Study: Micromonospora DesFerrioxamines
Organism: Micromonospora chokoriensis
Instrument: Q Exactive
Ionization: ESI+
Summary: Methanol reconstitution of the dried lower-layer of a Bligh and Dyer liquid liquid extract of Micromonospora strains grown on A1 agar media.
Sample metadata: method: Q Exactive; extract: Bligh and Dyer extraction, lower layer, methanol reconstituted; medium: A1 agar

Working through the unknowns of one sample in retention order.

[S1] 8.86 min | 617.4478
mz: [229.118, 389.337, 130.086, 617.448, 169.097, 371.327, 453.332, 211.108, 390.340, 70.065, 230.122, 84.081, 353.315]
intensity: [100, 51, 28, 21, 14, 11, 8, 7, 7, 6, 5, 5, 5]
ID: Low-mass fragments fit 169.097 C8H13N2O2+, 130.086 C6H12NO2+, 70.065 C4H8N+. No confident formula. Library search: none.

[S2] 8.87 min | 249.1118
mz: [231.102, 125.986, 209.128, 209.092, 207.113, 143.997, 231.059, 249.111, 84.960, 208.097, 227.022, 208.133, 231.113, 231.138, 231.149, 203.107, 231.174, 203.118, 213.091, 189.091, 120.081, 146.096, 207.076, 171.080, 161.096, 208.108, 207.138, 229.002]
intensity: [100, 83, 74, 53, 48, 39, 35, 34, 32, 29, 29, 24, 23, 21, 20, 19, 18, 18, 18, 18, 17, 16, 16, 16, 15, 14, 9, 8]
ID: Neutral losses: H2O to 231.102, 2 H2O to 213.091, CH2O2 to 203.107, C2H4O2 to 189.091. Low-mass fragments fit 146.096 C10H12N+, 120.081 C8H10N+. Possible markers: 120.081 (phenylalanine immonium). No confident formula. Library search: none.

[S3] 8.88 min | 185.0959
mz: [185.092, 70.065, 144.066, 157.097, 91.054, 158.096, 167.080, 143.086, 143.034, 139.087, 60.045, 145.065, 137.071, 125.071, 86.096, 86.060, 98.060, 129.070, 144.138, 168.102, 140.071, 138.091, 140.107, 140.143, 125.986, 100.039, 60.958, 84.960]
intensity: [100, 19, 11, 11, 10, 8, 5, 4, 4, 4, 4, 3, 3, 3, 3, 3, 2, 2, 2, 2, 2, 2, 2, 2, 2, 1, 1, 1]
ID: Neutral losses: C2H2O to 143.086. Low-mass fragments fit 143.086 C11H11+, 129.070 C10H9+, 91.054 C7H7+. Possible markers: 91.054 (benzyl or tropylium). No confident formula. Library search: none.

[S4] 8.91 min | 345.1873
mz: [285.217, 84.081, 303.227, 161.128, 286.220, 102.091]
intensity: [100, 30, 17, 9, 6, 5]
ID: Low-mass fragments fit 161.128 C7H17N2O2+, 102.091 C5H12NO+, 84.081 C5H10N+. Possible markers: 84.081 (lysine or pipecolate immonium). No confident formula. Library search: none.

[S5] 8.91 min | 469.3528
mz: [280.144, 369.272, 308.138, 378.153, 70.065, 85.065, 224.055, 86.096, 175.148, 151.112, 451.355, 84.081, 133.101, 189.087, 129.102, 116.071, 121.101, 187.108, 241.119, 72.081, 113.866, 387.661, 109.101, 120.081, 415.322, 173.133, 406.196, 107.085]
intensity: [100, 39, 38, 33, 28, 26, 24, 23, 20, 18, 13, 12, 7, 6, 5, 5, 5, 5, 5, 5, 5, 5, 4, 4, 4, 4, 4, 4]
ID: Low-mass fragments fit 151.112 C10H15O+, 133.101 C10H13+, 129.102 C6H13N2O+, 121.101 C9H13+, 116.071 C5H10NO2+, 86.096 C5H12N+, 85.065 C5H9O+, 84.081 C5H10N+, 70.065 C4H8N+. Possible markers: 86.096 (leucine or isoleucine immonium), 70.065 (proline immonium). No confident formula. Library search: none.

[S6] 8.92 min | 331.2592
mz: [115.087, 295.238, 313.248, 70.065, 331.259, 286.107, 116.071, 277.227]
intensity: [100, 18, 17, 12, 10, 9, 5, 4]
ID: Tentatively 3-hydroxylauroyl ornithine, CCCCCCCCCC(O)CC(=O)NC(CCCN)C(=O)O or a related isomer (C17H34N2O4, [M+H]+). Likely class: Carboxylic acids and derivatives. Confidence 0.58.
Possible structures for C17H34N2O4 [M+H]+ (probability): 3-hydroxylauroyl ornithine, CCCCCCCCCC(O)CC(=O)NC(CCCN)C(=O)O (0.58); not listed (0.42)
Fragment ions: 331.259 = C17H35N2O4+ precursor; 313.248 = C17H33N2O3+ (loss of H2O); 295.238 = C17H31N2O2+ (loss of 2 H2O); 277.227 = C17H29N2O+ (loss of 3 H2O); 116.071 = C5H10NO2+; 115.087 = C5H11N2O+; 70.065 = C4H8N+

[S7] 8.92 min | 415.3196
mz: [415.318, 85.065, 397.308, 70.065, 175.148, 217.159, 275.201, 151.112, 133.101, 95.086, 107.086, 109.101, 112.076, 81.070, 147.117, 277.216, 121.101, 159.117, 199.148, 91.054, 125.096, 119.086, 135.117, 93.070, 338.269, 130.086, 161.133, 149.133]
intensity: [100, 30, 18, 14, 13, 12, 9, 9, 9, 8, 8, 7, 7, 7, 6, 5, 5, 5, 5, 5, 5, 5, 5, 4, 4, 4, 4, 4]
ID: Low-mass fragments fit 161.133 C12H17+, 159.117 C12H15+, 151.112 C10H15O+, 149.133 C11H17+, 147.117 C11H15+, 135.117 C10H15+, 133.101 C10H13+, 130.086 C6H12NO2+, 125.096 C8H13O+, 121.101 C9H13+, 119.086 C9H11+, 112.076 C6H10NO+, 109.101 C8H13+, 107.086 C8H11+, 95.086 C7H11+, 93.070 C7H9+, 91.054 C7H7+, 85.065 C5H9O+, 81.070 C6H9+, 70.065 C4H8N+. Possible markers: 91.054 (benzyl or tropylium), 70.065 (proline immonium). No confident formula. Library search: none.

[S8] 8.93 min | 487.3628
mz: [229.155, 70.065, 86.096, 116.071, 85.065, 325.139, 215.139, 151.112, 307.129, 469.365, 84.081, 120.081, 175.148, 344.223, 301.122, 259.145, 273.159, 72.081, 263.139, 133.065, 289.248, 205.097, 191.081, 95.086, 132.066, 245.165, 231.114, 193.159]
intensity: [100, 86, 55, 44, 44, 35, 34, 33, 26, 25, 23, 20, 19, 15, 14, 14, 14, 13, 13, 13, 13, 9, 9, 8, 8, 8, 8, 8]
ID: Low-mass fragments fit 151.112 C10H15O+, 132.066 C5H10NO3+, 120.081 C8H10N+, 116.071 C5H10NO2+, 95.086 C7H11+, 86.096 C5H12N+, 85.065 C5H9O+, 84.081 C5H10N+, 72.081 C4H10N+, 70.065 C4H8N+. Possible markers: 120.081 (phenylalanine immonium), 86.096 (leucine or isoleucine immonium), 84.081 (lysine or pipecolate immonium). No confident formula. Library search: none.
